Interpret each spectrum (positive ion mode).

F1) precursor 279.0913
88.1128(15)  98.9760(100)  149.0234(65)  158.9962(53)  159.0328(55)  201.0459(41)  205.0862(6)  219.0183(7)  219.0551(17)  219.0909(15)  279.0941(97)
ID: Reads as metal adduct ion. Eluted at 259 s.

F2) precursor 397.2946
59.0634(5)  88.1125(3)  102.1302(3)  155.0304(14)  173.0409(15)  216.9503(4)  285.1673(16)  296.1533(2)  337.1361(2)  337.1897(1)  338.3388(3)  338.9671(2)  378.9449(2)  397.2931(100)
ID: Low-mass fragments fit 88.1125 C5H14N+. Eluted at 259 s.

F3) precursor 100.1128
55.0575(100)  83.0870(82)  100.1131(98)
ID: Composition C6H14N+; not identified further. Eluted at 265 s.

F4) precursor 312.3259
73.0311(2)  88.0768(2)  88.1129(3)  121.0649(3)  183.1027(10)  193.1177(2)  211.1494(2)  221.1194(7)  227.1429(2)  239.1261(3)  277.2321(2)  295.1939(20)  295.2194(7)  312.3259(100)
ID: Low-mass fragments fit 88.1129 C5H14N+, 88.0768 C4H10NO+. Eluted at 266 s.

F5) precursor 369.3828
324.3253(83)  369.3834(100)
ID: Ion C23H49N2O+, likely [M+H]+ of C23H48N2O; structure open. Eluted at 269 s.
Chance of each structure for C23H48N2O [M+H]+: Stearamidopropyl dimethylamine, CCCCCCCCCCCCCCCCCC(=O)NCCCN(C)C (46%) | N-[3-(dimethylamino)propyl]-16-methylheptadecanamide, CC(C)CCCCCCCCCCCCCCC(=O)NCCCN(C)C (28%) | N-[1-(dimethylamino)propan-2-yl]octadecanamide, CCCCCCCCCCCCCCCCCC(=O)NC(C)CN(C)C (8%) | not listed (18%)
Peaks: 324.3253 = C21H42NO+ (loss of C2H7N) | 369.3834 = C23H49N2O+ precursor

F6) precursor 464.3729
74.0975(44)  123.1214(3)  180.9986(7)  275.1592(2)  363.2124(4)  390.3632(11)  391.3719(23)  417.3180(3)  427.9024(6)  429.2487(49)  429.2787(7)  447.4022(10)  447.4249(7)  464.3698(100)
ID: Ion formula probably C28H50NO4+. This scan alone may not settle the call. Eluted at 270 s.

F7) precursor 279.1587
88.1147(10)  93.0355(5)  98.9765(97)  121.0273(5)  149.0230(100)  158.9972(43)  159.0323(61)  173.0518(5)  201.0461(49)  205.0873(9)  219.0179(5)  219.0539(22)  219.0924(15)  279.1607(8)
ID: Reads as calcium adduct ion (CaC10H27N2O4+). Eluted at 272 s.

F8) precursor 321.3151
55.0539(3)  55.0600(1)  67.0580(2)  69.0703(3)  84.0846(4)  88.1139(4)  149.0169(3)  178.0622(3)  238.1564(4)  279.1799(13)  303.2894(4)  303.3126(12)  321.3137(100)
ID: Ion formula probably C22H41O+. This scan alone may not settle the call. Eluted at 272 s.

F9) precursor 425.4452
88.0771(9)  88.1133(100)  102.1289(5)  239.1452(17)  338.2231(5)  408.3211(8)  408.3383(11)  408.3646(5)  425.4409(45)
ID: Formula candidates: C27H57N2O+ (score 0.20, explains 29%). Low-mass fragments fit 88.1133 C5H14N+. Eluted at 272 s.

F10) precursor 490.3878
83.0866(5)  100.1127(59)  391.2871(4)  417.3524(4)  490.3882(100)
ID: Ion C30H52NO4+, likely [M+H]+ of C30H51NO4; structure open. Eluted at 273 s.
Peaks: 83.0866 = C6H11+ | 100.1127 = C6H14N+ | 490.3882 = C30H52NO4+ precursor

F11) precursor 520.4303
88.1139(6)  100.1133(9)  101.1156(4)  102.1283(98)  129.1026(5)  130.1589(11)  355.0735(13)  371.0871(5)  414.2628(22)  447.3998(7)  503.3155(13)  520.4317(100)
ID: Low-mass fragments fit 130.1589 C8H20N+, 102.1283 C6H16N+, 100.1133 C6H14N+. Eluted at 278 s.

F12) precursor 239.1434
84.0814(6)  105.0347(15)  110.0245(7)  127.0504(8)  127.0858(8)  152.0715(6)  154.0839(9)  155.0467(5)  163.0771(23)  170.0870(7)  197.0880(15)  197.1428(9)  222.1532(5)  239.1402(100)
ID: Unknown. Eluted at 280 s.

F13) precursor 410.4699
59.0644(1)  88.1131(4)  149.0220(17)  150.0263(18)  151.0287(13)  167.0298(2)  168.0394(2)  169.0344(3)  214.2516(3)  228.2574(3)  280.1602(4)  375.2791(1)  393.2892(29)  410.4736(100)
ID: Low-mass fragments fit 168.0394 C6H6N3O3+, 88.1131 C5H14N+. Eluted at 280 s.

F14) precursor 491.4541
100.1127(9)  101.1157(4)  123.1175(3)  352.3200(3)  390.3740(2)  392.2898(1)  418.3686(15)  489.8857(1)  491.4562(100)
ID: [M+H]+ of C31H58N2O2; a weak lead is CCCCCCCCCCCCCCCCCCC1CC(=O)N(C2CC(C)(C)NC(C)(C)C2)C1=O or something close to it. Eluted at 281 s.
Chance of each structure for C31H58N2O2 [M+H]+: CCCCCCCCCCCCCCCCCCC1CC(=O)N(C2CC(C)(C)NC(C)(C)C2)C1=O (70%) | not listed (30%)
Peaks: 100.1127 = C6H14N+ | 123.1175 = C9H15+ | 352.3200 = C22H42NO2+ (loss of C9H17N) | 390.3740 = C26H48NO+ (loss of C5H11NO) | 418.3686 = C27H48NO2+ (loss of C4H11N) | 491.4562 = C31H59N2O2+ precursor

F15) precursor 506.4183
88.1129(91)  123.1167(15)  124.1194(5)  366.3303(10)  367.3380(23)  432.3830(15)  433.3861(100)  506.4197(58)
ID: Low-mass fragments fit 123.1167 C9H15+, 88.1129 C5H14N+. Eluted at 285 s.

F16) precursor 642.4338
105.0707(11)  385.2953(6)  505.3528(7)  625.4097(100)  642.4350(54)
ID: Ion formula probably C38H60NO7+. Eluted at 293 s.
Chance of each structure for C38H56O7 [M+NH4]+: CCCCCCCCCCCCCCCC(=O)OCC(O)C1OC(c2ccc(C)cc2)OC2COC(c3ccc(C)cc3)OC21 (in silico) (10%) | not listed (90%)
Peaks: 105.0707 = C8H9+ | 385.2953 = C22H41O5+ | 505.3528 = C30H49O6+ (loss of C8H11NO) | 625.4097 = C38H57O7+ (loss of NH3) | 642.4350 = C38H60NO7+ precursor

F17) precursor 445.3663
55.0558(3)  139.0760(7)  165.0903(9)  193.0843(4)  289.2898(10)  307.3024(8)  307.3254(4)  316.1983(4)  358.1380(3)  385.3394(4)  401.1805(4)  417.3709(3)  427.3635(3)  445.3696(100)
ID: Ion formula probably C29H49O3+. Eluted at 300 s.

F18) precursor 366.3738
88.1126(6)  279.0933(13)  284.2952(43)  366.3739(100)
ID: [M+H]+ of C24H47NO; a weak lead is N-cyclohexyloctadecanamide, CCCCCCCCCCCCCCCCCC(=O)NC1CCCCC1 or something close to it. Eluted at 306 s.
Chance of each structure for C24H47NO [M+H]+: N-cyclohexyloctadecanamide, CCCCCCCCCCCCCCCCCC(=O)NC1CCCCC1 (51%) | amylamine-C19:1, CCCCCCCCC=CCCCCCCCCC(=O)NCCCCC (5%) | not listed (44%)
Peaks: 88.1126 = C5H14N+ | 284.2952 = C18H38NO+ (loss of C6H10) | 366.3739 = C24H48NO+ precursor

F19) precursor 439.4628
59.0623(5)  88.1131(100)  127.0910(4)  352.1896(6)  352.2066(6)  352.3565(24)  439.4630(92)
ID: Ion formula probably C28H59N2O+. This scan alone may not settle the call. Eluted at 306 s.
Peaks: 88.1131 = C5H14N+ | 352.3565 = C23H46NO+ (loss of C5H13N) | 439.4630 = C28H59N2O+ precursor

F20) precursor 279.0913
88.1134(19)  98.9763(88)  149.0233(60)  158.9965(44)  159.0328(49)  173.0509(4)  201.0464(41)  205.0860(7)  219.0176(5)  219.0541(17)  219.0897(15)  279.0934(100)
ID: Reads as metal adduct ion. Eluted at 310 s.

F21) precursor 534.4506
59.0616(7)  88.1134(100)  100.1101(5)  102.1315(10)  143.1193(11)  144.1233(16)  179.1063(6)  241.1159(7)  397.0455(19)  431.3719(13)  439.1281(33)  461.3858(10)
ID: Low-mass fragments fit 144.1233 C5H14N5+, 88.1134 C5H14N+, 59.0616 C2H7N2+. Eluted at 318 s.

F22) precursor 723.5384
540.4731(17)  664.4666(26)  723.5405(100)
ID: A weak lead: SM 34:2;O2, C39H77N2O6P, [M+Na]+. Eluted at 322 s.
Peaks: 664.4666 = C36H68NNaO6P+ (loss of C3H9N) | 723.5405 = C39H77N2NaO6P+ precursor

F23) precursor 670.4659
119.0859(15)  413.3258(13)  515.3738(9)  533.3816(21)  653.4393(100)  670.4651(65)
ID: Ion C40H64NO7+, likely [M+NH4]+ of C40H60O7; structure open. Eluted at 324 s.
Chance of each structure for C40H60O7 [M+NH4]+: CCCCCCCCCCCCCCCCCC(=O)OCC(O)C1OC(c2ccc(C)cc2)OC2COC(c3ccc(C)cc3)OC21 (30%) | CCCCCCCCCCCCCCCCCC(=O)OCC(O)C1OC(c2ccc(C)c(C)c2)OC2COC(c3ccccc3)OC21 (in silico) (3%) | CCCCCCCCCCCCCCCC(=O)OCC(O)C1OC(c2ccc(CC)cc2)OC2COC(c3ccc(CC)cc3)OC21 (in silico) (3%) | not listed (64%)
Peaks: 119.0859 = C9H11+ | 413.3258 = C24H45O5+ | 515.3738 = C32H51O5+ (loss of C8H13NO2) | 533.3816 = C32H53O6+ (loss of C8H11NO) | 653.4393 = C40H61O7+ (loss of NH3) | 670.4651 = C40H64NO7+ precursor

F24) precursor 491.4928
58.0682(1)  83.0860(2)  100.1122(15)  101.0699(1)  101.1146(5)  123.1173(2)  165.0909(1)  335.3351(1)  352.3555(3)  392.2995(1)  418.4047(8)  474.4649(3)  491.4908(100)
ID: Ion C32H63N2O+, likely [M+H]+ of C32H62N2O; structure open. Eluted at 327 s.
Chance of each structure for C32H62N2O [M+H]+: CCCCCCCCC=CCCCCCCCCCCCCC(=O)NC1CC(C)(C)NC(C)(C)C1 (in silico) (13%) | not listed (87%)
Peaks: 83.0860 = C6H11+ | 100.1122 = C6H14N+ | 101.0699 = C4H9N2O+ | 123.1173 = C9H15+ | 352.3555 = C23H46NO+ (loss of C9H17N) | 418.4047 = C28H52NO+ (loss of C4H11N) | 474.4649 = C32H60NO+ (loss of NH3) | 491.4908 = C32H63N2O+ precursor

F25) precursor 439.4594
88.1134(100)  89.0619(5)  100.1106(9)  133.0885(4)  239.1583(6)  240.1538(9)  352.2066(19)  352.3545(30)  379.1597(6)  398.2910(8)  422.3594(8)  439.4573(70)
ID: Ion formula probably C28H59N2O+. This scan alone may not settle the call. Eluted at 329 s.

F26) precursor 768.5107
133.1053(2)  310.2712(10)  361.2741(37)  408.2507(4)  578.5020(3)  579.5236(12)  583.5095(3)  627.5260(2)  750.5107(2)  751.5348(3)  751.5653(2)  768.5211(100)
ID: A weak lead: PS O-36:5, C42H74NO9P, [M+H]+. Eluted at 330 s.
Peaks: 361.2741 = C23H37O3+ | 583.5095 = C39H67O3+ (loss of C3H8NO6P) | 750.5107 = C42H73NO8P+ (loss of H2O) | 768.5211 = C42H75NO9P+ precursor

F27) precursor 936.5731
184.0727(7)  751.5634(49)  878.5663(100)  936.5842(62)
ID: Likely the lipid PS 48:12 (C54H82NO10P, [M+H]+). Eluted at 331 s.
Peaks: 184.0727 = C5H15NO4P+ | 878.5663 = C52H81NO8P+ (loss of C2H2O2) | 936.5842 = C54H83NO10P+ precursor

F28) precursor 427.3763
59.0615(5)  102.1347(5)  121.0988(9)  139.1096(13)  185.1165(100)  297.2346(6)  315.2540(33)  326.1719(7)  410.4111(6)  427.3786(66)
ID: Ion C26H51O4+, likely [M+H]+ of C26H50O4; structure open. Likely class: Fatty Acyls. This scan alone may not settle the call. Eluted at 331 s.
Chance of each structure for C26H50O4 [M+H]+: bis (2ethylhexyl) sebacate, CCCCC(CC)COC(=O)CCCCCCCCC(=O)OCC(CC)CCCC (6%) | Dioctyl sebacate, CCCCCCCCOC(=O)CCCCCCCCC(=O)OCCCCCCCC (5%) | not listed (89%)
Peaks: 185.1165 = C10H17O3+ | 315.2540 = C18H35O4+ (loss of C8H16) | 427.3786 = C26H51O4+ precursor

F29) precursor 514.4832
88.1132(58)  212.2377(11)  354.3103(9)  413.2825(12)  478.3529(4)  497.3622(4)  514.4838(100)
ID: Formula candidates: C31H64NO4+ (score 0.63, explains 50%). Low-mass fragments fit 88.1132 C5H14N+. Eluted at 331 s.

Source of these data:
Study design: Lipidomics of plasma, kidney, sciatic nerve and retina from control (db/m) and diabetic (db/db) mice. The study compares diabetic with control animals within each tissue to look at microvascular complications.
Run type: pooled QC
Title: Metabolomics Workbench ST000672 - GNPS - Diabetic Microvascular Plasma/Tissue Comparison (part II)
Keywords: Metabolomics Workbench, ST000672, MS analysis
